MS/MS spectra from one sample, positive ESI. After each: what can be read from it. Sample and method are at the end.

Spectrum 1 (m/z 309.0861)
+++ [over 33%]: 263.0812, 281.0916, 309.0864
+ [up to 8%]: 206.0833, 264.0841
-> [M+H]+ of C17H12N2O4, probably Flazin, O=C(O)c1cc2c([nH]c3ccccc32)c(-c2ccc(CO)o2)n1. (p = 0.76). RT = 228 s.
Candidates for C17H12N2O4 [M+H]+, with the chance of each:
  Flazin, O=C(O)c1cc2c([nH]c3ccccc32)c(-c2ccc(CO)o2)n1: 76%
  other: 24%
Annotated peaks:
  m/z 263.0812 C16H11N2O2+ (loss of CH2O2)
  m/z 281.0916 C16H13N2O3+ (loss of CO)
  m/z 309.0864 C17H13N2O4+ precursor

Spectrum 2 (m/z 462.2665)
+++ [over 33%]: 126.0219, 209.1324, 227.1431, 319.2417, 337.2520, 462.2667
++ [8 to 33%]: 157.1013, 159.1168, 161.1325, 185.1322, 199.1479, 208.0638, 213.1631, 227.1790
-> Tentative composition C26H40NO4S+. (p = 0.64). RT = 229 s.
Annotated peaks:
  m/z 126.0219 C2H8NO3S+
  m/z 157.1013 C12H13+
  m/z 159.1168 C12H15+
  m/z 161.1325 C12H17+
  m/z 185.1322 C14H17+
  m/z 199.1479 C15H19+
  m/z 208.0638 C7H14NO4S+
  m/z 209.1324 C16H17+
  m/z 213.1631 C16H21+
  m/z 227.1431 C16H19O+
  m/z 227.1790 C17H23+
  m/z 319.2417 C24H31+
  m/z 337.2520 C24H33O+
  m/z 462.2667 C26H40NO4S+ precursor

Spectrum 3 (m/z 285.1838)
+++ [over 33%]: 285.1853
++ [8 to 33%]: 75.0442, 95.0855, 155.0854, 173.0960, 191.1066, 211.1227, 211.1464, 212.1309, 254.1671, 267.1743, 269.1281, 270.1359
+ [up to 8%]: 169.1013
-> Probably not a sample metabolite as such: calcium adduct ion, CaC13H29N2O2+. (p = 0.53). RT = 230 s

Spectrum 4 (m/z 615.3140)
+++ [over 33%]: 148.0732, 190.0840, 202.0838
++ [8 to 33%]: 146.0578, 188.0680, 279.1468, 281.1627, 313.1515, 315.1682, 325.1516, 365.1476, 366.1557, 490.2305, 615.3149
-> [M+Na]+ of C33H44N4O6; best candidate, uncertain: Urobilinogen, CCC1=C(C)C(Cc2[nH]c(Cc3[nH]c(CC4NC(=O)C(C)=C4CC)c(C)c3CCC(=O)O)c(CCC(=O)O)c2C)NC1=O. (p = 0.64). RT = 230 s.
Candidates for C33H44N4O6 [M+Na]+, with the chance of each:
  Urobilinogen, CCC1=C(C)C(Cc2[nH]c(Cc3[nH]c(CC4NC(=O)C(C)=C4CC)c(C)c3CCC(=O)O)c(CCC(=O)O)c2C)NC1=O: 64%
  CCC1=C(C)C(Cc2[nH]c(Cc3[nH]c(CC4NC(=O)C(CC)=C4C)c(C)c3CCC(=O)O)c(CCC(=O)O)c2C)NC1=O: 4%
  other: 32%
Annotated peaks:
  m/z 146.0578 C7H9NNaO+
  m/z 148.0732 C7H11NNaO+
  m/z 188.0680 C9H11NNaO2+
  m/z 190.0840 C9H13NNaO2+
  m/z 202.0838 C10H13NNaO2+
  m/z 279.1468 C16H20N2NaO+
  m/z 281.1627 C16H22N2NaO+
  m/z 315.1682 C16H24N2NaO3+
  m/z 365.1476 C19H22N2NaO4+
  m/z 490.2305 C26H33N3NaO5+
  m/z 615.3149 C33H44N4NaO6+ precursor

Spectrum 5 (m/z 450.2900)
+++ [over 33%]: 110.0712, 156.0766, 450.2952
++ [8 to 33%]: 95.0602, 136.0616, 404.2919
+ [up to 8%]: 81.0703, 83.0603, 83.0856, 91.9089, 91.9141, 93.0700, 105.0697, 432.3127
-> Small ions: 156.0766 C6H10N3O2+, 136.0616 C5H6N5+, 110.0712 C5H8N3+, 105.0697 C8H9+, 95.0602 C5H7N2+, 93.0700 C7H9+, 83.0856 C6H11+, 83.0603 C4H7N2+, 81.0703 C6H9+. No confident formula. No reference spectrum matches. RT = 231 s

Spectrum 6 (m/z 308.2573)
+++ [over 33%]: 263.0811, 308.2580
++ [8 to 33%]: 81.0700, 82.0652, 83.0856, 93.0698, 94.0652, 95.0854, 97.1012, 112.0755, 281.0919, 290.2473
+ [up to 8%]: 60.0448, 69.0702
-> Tentative composition C19H34NO2+. This scan alone may not settle the call. (p = 0.88). RT = 232 s.
Candidates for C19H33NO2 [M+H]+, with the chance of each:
  CCC=C(C)C(O)CC(C)C=C1CN2CCCC2C(C)(O)C1: 13%
  3-methyl-4-tridecyl-1H-pyrrole-2-carboxylic acid, CCCCCCCCCCCCCc1c[nH]c(C(=O)O)c1C: 7%
  COC(C(C)C(C)C(O)C1=CCC(C)C=C1)C1CCCN1C: 6%
  other: 74%
Annotated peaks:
  m/z 60.0448 C2H6NO+
  m/z 69.0702 C5H9+
  m/z 81.0700 C6H9+
  m/z 82.0652 C5H8N+
  m/z 83.0856 C6H11+
  m/z 93.0698 C7H9+
  m/z 94.0652 C6H8N+
  m/z 95.0854 C7H11+
  m/z 97.1012 C7H13+
  m/z 112.0755 C6H10NO+
  m/z 290.2473 C19H32NO+ (loss of H2O)
  m/z 308.2580 C19H34NO2+ precursor

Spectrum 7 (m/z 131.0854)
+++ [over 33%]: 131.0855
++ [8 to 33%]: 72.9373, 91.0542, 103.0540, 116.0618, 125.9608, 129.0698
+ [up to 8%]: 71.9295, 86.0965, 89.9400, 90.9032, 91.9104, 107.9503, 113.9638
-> Losses from the precursor: C2H4 to 103.0540. Small ions: 129.0698 C10H9+, 103.0540 C8H7+, 91.0542 C7H7+. No confident formula. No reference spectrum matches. RT = 237 s

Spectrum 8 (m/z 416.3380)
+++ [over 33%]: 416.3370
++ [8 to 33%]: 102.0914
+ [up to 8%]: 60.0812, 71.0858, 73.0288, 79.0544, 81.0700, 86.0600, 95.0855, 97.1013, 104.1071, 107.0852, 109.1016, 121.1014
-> Tentative composition C23H46NO5+. (p = 0.85). RT = 241 s.
Annotated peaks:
  m/z 60.0812 C3H10N+
  m/z 71.0858 C5H11+
  m/z 73.0288 C3H5O2+
  m/z 79.0544 C6H7+
  m/z 81.0700 C6H9+
  m/z 86.0600 C4H8NO+
  m/z 95.0855 C7H11+
  m/z 97.1013 C7H13+
  m/z 102.0914 C5H12NO+
  m/z 104.1071 C5H14NO+
  m/z 107.0852 C8H11+
  m/z 109.1016 C8H13+
  m/z 121.1014 C9H13+
  m/z 416.3370 C23H46NO5+ precursor

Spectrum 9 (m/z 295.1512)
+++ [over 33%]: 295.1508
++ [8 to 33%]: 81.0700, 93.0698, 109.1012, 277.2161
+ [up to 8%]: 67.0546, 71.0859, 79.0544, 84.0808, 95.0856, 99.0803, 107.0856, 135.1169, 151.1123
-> Small ions: 151.1123 C10H15O+, 135.1169 C10H15+, 109.1012 C8H13+, 107.0856 C8H11+, 99.0803 C6H11O+, 95.0856 C7H11+, 93.0698 C7H9+, 84.0808 C5H10N+, 81.0700 C6H9+, 79.0544 C6H7+, 71.0859 C5H11+, 67.0546 C5H7+. No confident formula. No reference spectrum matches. RT = 243 s

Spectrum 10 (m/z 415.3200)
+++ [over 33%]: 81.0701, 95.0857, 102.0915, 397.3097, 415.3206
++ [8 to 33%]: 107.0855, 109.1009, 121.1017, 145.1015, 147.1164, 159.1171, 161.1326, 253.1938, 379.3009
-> Losses from the precursor: H2O to 397.3097. Small ions: 161.1326 C12H17+, 159.1171 C12H15+, 147.1164 C11H15+, 145.1015 C11H13+, 121.1017 C9H13+, 109.1009 C8H13+, 107.0855 C8H11+, 102.0915 C5H12NO+, 95.0857 C7H11+, 81.0701 C6H9+. No confident formula. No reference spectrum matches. RT = 243 s

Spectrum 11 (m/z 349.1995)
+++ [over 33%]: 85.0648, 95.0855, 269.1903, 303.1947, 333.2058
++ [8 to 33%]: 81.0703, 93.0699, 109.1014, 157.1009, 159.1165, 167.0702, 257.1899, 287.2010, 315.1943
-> Tentative composition C20H29O5+. (p = 0.80). RT = 244 s.
Candidates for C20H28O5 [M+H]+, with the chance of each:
  Gibberellin A53, C=C1CC23CC1(O)CCC2C1(C)CCCC(C)(C(=O)O)C1C3C(=O)O: 15%
  other: 85%
Annotated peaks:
  m/z 81.0703 C6H9+
  m/z 85.0648 C5H9O+
  m/z 93.0699 C7H9+
  m/z 95.0855 C7H11+
  m/z 109.1014 C8H13+
  m/z 157.1009 C12H13+
  m/z 159.1165 C12H15+
  m/z 167.0702 C9H11O3+
  m/z 257.1899 C18H25O+ (loss of C2H4O4)
  m/z 269.1903 C19H25O+ (loss of CH4O4)
  m/z 287.2010 C19H27O2+ (loss of CH2O3)
  m/z 303.1947 C19H27O3+ (loss of CH2O2)

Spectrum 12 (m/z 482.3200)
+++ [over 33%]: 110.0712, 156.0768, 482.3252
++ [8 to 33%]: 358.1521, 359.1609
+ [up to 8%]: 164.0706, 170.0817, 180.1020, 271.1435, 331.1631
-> Tentative composition C25H44N3O6+. This scan alone may not settle the call. (p = 0.64). RT = 244 s.
Annotated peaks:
  m/z 110.0712 C5H8N3+
  m/z 156.0768 C6H10N3O2+
  m/z 164.0706 C9H10NO2+
  m/z 170.0817 C8H12NO3+
  m/z 180.1020 C10H14NO2+
  m/z 482.3252 C25H44N3O6+ precursor

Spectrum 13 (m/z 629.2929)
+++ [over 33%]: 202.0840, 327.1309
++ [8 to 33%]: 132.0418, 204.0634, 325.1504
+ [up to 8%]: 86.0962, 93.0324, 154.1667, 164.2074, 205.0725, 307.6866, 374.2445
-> Ion C33H42N4NaO7+, likely [M+Na]+ of C33H42N4O7; structure open. Class: Tetrapyrroles and derivatives. (p = 0.71). RT = 245 s.
Annotated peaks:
  m/z 86.0962 C5H12N+
  m/z 132.0418 C6H7NNaO+
  m/z 202.0840 C10H13NNaO2+
  m/z 204.0634 C9H11NNaO3+
  m/z 205.0725 C9H9N4O2+
  m/z 325.1504 C14H21N4O5+

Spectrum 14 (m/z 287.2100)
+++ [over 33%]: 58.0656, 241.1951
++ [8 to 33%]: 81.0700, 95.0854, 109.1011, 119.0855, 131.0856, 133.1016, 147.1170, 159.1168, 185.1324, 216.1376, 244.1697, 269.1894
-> Small ions: 159.1168 C12H15+, 147.1170 C11H15+, 133.1016 C10H13+, 131.0856 C10H11+, 119.0855 C9H11+, 109.1011 C8H13+, 95.0854 C7H11+, 81.0700 C6H9+, 58.0656 C3H8N+. No confident formula. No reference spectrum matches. RT = 246 s

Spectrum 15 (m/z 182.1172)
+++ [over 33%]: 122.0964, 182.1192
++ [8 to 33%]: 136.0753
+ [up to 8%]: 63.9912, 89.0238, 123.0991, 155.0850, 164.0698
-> Ion C10H16NO2+, likely [M+H]+ of C10H15NO2; structure open. (p = 0.78). RT = 247 s.
Annotated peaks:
  m/z 122.0964 C8H12N+ (loss of C2H4O2)
  m/z 136.0753 C8H10NO+ (loss of C2H6O)
  m/z 182.1192 C10H16NO2+ precursor

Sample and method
Species: Mus musculus
Acquired on: Q Exactive
Material: feces
Setting: chronic disruption of rhythms
Social defeat: SHC
Strain: C57BL/6N
Method: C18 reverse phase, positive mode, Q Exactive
Latitude and longitude as deposited: 40.10 N, 107.25 W
Time: day 48
Treatment: vehicle (borate-buffered saline)
Study: ONR Primary - Stool
Tags: GNPS, stool, sleep, metabolomics
MassIVE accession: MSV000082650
